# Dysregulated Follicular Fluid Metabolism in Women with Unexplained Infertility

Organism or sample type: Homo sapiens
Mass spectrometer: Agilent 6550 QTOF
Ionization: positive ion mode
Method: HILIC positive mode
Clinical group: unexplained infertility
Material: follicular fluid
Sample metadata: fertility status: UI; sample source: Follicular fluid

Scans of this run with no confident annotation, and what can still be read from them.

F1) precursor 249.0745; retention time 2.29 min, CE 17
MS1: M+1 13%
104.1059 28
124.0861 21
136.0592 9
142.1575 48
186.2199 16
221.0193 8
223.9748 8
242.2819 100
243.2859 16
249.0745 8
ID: Small ions: 104.1059 C5H14NO+. Possible markers: 104.1059 (choline).

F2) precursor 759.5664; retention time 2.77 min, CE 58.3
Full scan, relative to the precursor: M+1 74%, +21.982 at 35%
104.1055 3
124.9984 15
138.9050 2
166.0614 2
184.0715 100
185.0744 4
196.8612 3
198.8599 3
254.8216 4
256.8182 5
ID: Probably PC 34:2, C42H80NO8P, as [M+H]+. What was isolated is the M+1 isotope of that ion.

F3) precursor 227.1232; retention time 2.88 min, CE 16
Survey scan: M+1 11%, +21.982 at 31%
114.0648 100 C4H8N3O+
115.0685 4
ID: Ion formula probably C8H15N6O2+.

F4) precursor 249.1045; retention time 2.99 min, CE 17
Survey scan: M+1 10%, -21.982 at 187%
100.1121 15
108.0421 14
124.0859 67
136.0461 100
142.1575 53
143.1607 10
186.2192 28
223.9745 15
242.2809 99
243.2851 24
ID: Ion formula probably C8H14N6NaO2+. Much of the strong signal is not assigned to this ion.

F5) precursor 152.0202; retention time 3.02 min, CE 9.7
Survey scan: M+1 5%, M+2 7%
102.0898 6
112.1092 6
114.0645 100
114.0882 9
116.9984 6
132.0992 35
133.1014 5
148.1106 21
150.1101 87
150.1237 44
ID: No confident match or formula.

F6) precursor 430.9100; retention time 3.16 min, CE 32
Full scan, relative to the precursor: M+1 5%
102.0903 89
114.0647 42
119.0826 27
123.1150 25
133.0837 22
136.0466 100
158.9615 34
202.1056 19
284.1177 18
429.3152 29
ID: Small ions: 123.1150 C9H15+, 114.0647 C4H8N3O+.

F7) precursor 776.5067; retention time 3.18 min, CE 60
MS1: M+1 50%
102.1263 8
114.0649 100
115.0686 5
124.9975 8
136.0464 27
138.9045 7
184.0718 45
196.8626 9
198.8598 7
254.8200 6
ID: Small ions: 114.0649 C4H8N3O+, 102.1263 C6H16N+.

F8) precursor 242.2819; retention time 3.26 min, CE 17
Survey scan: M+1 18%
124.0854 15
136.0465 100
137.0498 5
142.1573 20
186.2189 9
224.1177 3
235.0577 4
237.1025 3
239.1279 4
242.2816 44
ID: Ion formula probably C16H36N+. Much of the strong signal is not assigned to this ion.

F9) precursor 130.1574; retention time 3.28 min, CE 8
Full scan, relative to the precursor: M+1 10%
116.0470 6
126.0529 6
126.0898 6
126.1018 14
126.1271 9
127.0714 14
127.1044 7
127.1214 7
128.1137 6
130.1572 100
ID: No annotation.

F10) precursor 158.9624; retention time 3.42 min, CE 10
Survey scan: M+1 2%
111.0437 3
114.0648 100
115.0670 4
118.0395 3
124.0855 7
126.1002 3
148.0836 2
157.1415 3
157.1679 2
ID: Unassigned.

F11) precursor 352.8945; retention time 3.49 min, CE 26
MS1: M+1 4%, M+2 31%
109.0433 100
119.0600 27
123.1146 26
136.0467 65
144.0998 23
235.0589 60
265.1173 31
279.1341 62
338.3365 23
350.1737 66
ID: Unknown.

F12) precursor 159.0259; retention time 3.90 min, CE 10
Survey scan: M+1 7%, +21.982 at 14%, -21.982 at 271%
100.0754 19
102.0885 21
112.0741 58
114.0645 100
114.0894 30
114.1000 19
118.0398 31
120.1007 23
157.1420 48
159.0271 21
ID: Ion formula probably C5H4N4NaO+. This ion alone may not settle the call. Much of the strong signal is not assigned to this ion.

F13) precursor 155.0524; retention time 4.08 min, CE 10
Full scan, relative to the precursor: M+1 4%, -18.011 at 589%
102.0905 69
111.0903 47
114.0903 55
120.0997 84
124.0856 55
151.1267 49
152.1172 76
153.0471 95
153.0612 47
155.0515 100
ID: No annotation.

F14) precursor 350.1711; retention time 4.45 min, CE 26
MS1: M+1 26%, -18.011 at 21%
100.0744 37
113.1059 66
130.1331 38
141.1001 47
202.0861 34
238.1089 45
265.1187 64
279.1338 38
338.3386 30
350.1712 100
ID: Small ions: 130.1331 C6H16N3+, 113.1059 C6H13N2+.

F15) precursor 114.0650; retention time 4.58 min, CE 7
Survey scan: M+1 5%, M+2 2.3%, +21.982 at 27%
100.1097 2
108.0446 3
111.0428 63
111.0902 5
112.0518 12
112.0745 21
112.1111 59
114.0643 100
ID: Not annotated.
